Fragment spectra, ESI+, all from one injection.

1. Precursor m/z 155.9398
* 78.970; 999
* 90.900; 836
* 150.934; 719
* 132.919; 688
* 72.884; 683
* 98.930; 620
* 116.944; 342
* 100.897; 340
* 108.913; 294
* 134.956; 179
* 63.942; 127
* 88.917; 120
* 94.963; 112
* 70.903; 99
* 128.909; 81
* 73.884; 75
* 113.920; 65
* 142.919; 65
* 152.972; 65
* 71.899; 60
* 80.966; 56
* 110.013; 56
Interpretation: Likely inorganic or metal-containing ion. RT 0.8 min.

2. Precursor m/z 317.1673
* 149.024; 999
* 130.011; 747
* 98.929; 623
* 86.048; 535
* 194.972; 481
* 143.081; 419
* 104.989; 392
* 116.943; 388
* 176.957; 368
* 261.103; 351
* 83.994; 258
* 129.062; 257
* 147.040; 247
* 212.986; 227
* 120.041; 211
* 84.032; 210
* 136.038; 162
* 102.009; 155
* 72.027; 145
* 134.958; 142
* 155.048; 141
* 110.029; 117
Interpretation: Losses from the precursor: C4H8 to 261.103. RT 0.5 min.

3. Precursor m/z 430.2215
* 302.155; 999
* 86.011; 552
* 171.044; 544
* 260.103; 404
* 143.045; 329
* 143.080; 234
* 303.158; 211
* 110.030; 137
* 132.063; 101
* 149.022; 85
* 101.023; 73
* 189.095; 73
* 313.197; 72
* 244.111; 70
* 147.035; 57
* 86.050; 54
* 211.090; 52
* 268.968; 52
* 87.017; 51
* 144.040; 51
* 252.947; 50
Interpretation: Not annotated. RT 1.7 min.

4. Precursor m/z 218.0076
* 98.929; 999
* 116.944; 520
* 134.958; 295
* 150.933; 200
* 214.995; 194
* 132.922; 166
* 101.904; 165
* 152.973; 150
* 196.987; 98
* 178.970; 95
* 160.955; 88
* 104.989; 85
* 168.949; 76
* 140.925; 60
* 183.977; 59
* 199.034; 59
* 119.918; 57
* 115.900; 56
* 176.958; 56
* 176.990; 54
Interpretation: Likely inorganic or metal-containing ion. RT 3.8 min.

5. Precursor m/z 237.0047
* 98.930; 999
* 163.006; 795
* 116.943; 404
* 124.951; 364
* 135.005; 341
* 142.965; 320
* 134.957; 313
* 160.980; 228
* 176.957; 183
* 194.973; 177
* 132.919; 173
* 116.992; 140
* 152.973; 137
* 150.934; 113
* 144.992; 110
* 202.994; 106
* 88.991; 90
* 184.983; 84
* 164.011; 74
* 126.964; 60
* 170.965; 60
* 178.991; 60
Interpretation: Likely inorganic or metal-containing ion. RT 2.1 min.

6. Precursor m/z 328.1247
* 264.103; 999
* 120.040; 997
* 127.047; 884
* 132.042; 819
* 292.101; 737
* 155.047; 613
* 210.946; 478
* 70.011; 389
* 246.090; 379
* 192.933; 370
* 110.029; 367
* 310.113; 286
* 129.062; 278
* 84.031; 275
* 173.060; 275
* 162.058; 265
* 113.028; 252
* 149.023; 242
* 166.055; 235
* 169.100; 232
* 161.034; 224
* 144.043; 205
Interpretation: Losses from the precursor: H2O to 310.113. RT 0.5 min.

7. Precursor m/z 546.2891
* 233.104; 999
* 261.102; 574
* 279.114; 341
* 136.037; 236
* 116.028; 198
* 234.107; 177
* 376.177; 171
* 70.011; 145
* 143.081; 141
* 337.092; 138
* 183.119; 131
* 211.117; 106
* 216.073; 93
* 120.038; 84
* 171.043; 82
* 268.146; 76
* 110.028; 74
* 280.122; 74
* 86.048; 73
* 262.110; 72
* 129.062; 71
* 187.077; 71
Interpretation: No confident match or formula. RT 2.7 min.

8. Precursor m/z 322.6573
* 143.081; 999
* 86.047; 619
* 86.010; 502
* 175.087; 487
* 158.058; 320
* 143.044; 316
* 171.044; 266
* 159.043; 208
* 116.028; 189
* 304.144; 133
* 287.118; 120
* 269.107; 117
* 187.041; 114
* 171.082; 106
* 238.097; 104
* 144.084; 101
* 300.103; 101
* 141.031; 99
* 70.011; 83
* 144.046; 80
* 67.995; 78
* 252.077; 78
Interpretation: Not annotated. RT 0.9 min.

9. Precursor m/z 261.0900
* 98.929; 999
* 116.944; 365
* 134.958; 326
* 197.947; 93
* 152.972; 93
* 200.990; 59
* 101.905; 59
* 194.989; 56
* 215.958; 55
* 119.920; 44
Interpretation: Likely inorganic or metal-containing ion. RT 3.8 min.

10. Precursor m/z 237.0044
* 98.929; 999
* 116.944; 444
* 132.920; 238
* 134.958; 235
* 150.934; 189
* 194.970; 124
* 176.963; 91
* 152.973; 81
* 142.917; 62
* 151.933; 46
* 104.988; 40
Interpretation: Likely inorganic or metal-containing ion. RT 1.1 min.

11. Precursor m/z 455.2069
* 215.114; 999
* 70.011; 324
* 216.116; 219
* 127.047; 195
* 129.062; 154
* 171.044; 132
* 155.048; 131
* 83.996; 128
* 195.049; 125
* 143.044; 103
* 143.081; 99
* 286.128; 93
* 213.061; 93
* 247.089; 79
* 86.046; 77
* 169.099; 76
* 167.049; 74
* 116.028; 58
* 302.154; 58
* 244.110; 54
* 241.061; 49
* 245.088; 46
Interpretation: No annotation. RT 2.3 min.

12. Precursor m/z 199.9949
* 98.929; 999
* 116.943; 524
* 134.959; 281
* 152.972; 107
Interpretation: Likely inorganic or metal-containing ion. RT 4.0 min.

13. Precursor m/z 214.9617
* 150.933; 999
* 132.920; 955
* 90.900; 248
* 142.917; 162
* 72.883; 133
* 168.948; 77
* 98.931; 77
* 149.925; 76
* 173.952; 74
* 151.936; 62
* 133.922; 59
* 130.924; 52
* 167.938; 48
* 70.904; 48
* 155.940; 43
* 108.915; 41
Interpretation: Likely inorganic or metal-containing ion. RT 2.2 min.

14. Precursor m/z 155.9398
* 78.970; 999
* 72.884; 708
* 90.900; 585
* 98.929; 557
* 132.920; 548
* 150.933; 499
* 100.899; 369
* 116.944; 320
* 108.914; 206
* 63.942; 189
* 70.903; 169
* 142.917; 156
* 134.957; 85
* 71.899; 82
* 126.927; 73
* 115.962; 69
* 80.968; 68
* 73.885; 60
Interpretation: Likely inorganic or metal-containing ion. RT 1.4 min.

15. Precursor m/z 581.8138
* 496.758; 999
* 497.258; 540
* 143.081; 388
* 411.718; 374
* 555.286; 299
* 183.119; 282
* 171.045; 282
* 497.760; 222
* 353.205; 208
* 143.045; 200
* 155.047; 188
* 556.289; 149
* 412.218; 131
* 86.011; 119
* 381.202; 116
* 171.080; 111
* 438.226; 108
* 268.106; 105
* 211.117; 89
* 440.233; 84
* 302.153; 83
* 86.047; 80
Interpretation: Unassigned. RT 2.7 min.

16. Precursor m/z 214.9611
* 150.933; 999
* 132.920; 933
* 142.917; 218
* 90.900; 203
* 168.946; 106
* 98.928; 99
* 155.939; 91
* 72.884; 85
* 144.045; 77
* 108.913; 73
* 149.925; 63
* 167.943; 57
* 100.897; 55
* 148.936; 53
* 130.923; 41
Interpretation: Likely inorganic or metal-containing ion. RT 1.4 min.

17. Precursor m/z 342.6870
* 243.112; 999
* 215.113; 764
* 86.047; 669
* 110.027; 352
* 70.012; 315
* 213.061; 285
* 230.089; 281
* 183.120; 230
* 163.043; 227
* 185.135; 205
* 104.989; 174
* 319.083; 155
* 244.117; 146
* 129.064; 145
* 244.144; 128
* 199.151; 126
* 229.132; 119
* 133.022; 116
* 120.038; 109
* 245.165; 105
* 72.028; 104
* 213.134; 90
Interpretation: Not annotated. RT 2.9 min.

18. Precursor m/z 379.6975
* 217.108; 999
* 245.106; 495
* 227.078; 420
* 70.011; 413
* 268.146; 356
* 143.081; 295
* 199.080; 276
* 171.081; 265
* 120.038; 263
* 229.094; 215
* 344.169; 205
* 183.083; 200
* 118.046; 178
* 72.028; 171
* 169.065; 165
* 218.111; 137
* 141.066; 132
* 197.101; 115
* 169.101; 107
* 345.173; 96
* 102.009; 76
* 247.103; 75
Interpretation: Not annotated. RT 3.2 min.

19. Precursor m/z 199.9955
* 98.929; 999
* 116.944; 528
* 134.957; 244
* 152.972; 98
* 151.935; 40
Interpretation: Likely inorganic or metal-containing ion. RT 1.5 min.

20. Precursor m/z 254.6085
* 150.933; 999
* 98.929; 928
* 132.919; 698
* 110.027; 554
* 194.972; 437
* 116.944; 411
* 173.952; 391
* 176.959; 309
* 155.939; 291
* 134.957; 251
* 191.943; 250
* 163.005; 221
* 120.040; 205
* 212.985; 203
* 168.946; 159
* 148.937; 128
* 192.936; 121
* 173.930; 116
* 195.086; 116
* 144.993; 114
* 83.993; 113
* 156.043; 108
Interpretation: Likely inorganic or metal-containing ion. RT 0.9 min.

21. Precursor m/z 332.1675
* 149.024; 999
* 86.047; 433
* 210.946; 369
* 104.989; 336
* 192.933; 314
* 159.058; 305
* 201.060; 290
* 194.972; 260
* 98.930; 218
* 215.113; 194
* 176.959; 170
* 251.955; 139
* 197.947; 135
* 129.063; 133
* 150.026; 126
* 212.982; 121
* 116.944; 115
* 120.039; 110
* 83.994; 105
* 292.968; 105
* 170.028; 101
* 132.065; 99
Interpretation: Unassigned. RT 0.7 min.

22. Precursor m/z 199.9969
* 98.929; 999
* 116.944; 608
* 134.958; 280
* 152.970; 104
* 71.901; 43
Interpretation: Likely inorganic or metal-containing ion. RT 4.1 min.

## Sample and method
Species: Akkermansia muciniphila
MS platform: impact HD
Setting: anaerobic
Medium: diluted BHI
Time: 48 h
Treatment: coffee extract
Extract: 50% methanol-water
Strain: ATCC BAA-835
Project: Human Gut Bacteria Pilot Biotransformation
